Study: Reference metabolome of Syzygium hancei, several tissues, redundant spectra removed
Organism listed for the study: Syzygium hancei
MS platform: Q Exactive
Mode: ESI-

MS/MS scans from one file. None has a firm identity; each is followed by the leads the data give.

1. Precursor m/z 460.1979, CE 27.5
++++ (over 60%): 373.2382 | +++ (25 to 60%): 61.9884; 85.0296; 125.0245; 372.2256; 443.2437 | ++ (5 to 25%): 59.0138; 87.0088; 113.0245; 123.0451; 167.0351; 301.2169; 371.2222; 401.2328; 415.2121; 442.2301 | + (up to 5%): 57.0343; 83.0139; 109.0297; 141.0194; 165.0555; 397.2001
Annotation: Low-mass fragments fit 125.0245 C6H5O3-, 123.0451 C7H7O2-, 113.0245 C5H5O3-, 87.0088 C3H3O3-, 85.0296 C4H5O2-, 59.0138 C2H3O2-.

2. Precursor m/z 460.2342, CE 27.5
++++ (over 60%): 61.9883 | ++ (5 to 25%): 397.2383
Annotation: Tentative composition C25H34NO7-.

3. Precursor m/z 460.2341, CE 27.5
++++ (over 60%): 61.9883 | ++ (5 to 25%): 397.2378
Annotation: Tentative composition C25H34NO7-.

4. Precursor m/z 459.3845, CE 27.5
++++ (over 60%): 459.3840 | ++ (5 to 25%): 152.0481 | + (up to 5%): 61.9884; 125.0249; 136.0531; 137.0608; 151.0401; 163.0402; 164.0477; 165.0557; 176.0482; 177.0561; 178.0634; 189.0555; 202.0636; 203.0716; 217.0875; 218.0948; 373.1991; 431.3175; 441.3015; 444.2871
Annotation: Tentative composition C30H51O3-.

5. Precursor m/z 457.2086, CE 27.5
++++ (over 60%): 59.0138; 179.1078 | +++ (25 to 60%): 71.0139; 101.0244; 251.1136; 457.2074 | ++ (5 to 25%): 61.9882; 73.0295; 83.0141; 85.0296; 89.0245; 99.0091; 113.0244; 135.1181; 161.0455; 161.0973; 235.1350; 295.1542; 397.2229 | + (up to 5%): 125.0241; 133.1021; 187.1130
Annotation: Ion C22H33O10-, likely [M-H]- of C22H34O10; structure open.
Assigned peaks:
  59.0138 = C2H3O2-
  71.0139 = C3H3O2-
  73.0295 = C3H5O2-
  83.0141 = C4H3O2-
  85.0296 = C4H5O2-
  89.0245 = C3H5O3-
  99.0091 = C4H3O3-
  101.0244 = C4H5O3-
  113.0244 = C5H5O3-
  125.0241 = C6H5O3-
  133.1021 = C10H13-
  135.1181 = C10H15-
  161.0455 = C6H9O5-
  161.0973 = C11H13O-
  179.1078 = C11H15O2-
  187.1130 = C13H15O-
  235.1350 = C14H19O3-
  251.1136 = C10H19O7-
  457.2074 = C22H33O10- precursor

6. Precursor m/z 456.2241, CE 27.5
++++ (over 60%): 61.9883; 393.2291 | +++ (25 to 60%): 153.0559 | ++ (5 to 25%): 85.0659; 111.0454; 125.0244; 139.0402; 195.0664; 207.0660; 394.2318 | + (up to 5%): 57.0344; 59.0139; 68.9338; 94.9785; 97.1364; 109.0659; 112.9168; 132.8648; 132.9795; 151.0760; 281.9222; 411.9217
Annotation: Candidate ion formulas, none certain: C22H34NO9- (score 0.86, explains 69%). Assuming C22H34NO9-: fragment formulas: 207.0660 C11H11O4-, 195.0664 C10H11O4-, 153.0559 C8H9O3-, 151.0760 C9H11O2-, 139.0402 C7H7O3-, 125.0244 C6H5O3-, 111.0454 C6H7O2-, 109.0659 C7H9O-, 85.0659 C5H9O-, 59.0139 C2H3O2-, 57.0344 C3H5O-.

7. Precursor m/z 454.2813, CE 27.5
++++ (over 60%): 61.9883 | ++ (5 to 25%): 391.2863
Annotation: Tentative composition C24H40NO7-.

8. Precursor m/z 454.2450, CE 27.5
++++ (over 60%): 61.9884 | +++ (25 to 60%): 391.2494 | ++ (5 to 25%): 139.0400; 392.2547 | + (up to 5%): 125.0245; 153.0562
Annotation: Candidate ion formulas, none certain: C23H36NO8- (score 0.89, explains 71%). Assuming C23H36NO8-: fragments: 139.0400 C7H7O3-, 125.0245 C6H5O3-.

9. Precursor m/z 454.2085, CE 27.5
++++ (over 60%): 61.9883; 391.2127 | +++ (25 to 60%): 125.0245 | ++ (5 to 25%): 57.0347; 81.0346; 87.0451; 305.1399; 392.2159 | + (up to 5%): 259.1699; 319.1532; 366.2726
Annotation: Candidate ion formulas, none certain: C22H32NO9- (score 0.87, explains 79%). Assuming C22H32NO9-: fragment formulas: 305.1399 C17H21O5-, 125.0245 C6H5O3-, 87.0451 C4H7O2-, 81.0346 C5H5O-, 57.0347 C3H5O-.

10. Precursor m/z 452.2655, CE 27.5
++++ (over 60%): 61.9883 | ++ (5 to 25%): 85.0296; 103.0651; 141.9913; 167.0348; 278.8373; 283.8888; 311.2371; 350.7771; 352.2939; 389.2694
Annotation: Tentative composition C24H38NO7-.
Assigned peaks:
  85.0296 = C4H5O2-
  167.0348 = C8H7O4-

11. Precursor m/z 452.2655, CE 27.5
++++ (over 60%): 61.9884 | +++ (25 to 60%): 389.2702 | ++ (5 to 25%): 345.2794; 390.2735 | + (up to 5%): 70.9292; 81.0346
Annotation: Tentative composition C24H38NO7-.
Assigned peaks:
  81.0346 = C5H5O-

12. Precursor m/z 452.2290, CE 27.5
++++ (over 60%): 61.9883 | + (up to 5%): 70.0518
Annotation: Tentative composition C23H34NO8-.

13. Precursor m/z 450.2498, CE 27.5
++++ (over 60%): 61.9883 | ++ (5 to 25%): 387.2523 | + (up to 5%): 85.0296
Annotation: Tentative composition C24H36NO7-.
Assigned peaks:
  85.0296 = C4H5O2-

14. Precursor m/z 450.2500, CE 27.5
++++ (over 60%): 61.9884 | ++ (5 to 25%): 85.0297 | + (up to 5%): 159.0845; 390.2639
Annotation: Low-mass fragments fit 85.0297 C4H5O2-. Candidate ion formulas, none certain: C24H36NO7- (score 0.70, explains 61%).

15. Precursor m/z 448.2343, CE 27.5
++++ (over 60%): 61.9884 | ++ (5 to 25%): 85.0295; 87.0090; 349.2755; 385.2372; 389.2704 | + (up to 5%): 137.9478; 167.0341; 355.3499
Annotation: Tentative composition C24H34NO7-.
Assigned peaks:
  85.0295 = C4H5O2-
  87.0090 = C3H3O3-

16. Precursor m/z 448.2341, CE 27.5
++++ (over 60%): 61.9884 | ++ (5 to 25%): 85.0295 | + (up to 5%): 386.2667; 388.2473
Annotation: Tentative composition C24H34NO7-.
Assigned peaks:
  85.0295 = C4H5O2-

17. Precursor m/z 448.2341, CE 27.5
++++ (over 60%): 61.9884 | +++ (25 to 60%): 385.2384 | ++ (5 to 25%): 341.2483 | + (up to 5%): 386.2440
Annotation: Tentative composition C24H34NO7-.
Assigned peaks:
  341.2483 = C23H33O2-

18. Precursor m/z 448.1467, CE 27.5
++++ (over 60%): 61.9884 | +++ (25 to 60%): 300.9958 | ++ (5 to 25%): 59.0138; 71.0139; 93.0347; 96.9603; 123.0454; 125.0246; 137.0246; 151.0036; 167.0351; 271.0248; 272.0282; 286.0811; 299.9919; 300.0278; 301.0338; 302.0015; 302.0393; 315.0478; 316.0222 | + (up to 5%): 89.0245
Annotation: Low-mass fragments fit 125.0246 C6H5O3-, 123.0454 C7H7O2-, 93.0347 C6H5O-, 71.0139 C3H3O2-, 59.0138 C2H3O2-.

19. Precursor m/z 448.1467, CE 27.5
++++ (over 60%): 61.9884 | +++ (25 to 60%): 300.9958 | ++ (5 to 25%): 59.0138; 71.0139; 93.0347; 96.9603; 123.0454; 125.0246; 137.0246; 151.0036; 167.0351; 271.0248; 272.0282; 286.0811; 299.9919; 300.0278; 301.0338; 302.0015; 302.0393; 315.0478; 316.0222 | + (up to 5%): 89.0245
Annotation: Low-mass fragments fit 125.0246 C6H5O3-, 123.0454 C7H7O2-, 93.0347 C6H5O-, 71.0139 C3H3O2-, 59.0138 C2H3O2-.

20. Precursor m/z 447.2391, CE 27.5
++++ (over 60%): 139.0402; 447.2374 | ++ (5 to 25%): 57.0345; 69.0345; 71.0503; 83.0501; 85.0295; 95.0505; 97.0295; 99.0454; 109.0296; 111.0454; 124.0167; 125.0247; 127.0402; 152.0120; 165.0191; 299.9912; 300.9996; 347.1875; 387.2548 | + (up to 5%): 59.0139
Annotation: Ion C25H35O7-, likely [M-H]- of C25H36O7; structure open.
Assigned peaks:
  57.0345 = C3H5O-
  59.0139 = C2H3O2-
  69.0345 = C4H5O-
  71.0503 = C4H7O-
  83.0501 = C5H7O-
  85.0295 = C4H5O2-
  95.0505 = C6H7O-
  97.0295 = C5H5O2-
  99.0454 = C5H7O2-
  109.0296 = C6H5O2-
  111.0454 = C6H7O2-
  124.0167 = C6H4O3-•
  125.0247 = C6H5O3-
  127.0402 = C6H7O3-
  139.0402 = C7H7O3-
  165.0191 = C8H5O4-
  347.1875 = C20H27O5-
  447.2374 = C25H35O7- precursor

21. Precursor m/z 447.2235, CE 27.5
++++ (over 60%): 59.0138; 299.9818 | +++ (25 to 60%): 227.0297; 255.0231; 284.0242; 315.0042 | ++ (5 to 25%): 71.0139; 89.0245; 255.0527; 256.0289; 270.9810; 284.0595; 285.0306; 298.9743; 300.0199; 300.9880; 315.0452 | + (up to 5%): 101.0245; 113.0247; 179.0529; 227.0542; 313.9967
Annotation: Ion C21H35O10-, likely [M-H]- of C21H36O10; structure open. Much of the strong signal is not assigned to this ion.

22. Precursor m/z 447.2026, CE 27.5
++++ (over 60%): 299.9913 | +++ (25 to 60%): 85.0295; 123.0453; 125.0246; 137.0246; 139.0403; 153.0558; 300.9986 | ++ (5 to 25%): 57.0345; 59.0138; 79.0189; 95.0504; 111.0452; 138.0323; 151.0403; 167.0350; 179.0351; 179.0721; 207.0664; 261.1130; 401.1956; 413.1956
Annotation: Tentative composition C24H31O8-.
Assigned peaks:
  57.0345 = C3H5O-
  59.0138 = C2H3O2-
  79.0189 = C5H3O-
  85.0295 = C4H5O2-
  95.0504 = C6H7O-
  111.0452 = C6H7O2-
  123.0453 = C7H7O2-
  125.0246 = C6H5O3-
  137.0246 = C7H5O3-
  138.0323 = C7H6O3-•
  139.0403 = C7H7O3-
  151.0403 = C8H7O3-
  153.0558 = C8H9O3-
  167.0350 = C8H7O4-
  179.0351 = C9H7O4-
  179.0721 = C10H11O3-
  207.0664 = C11H11O4-
  261.1130 = C15H17O4-
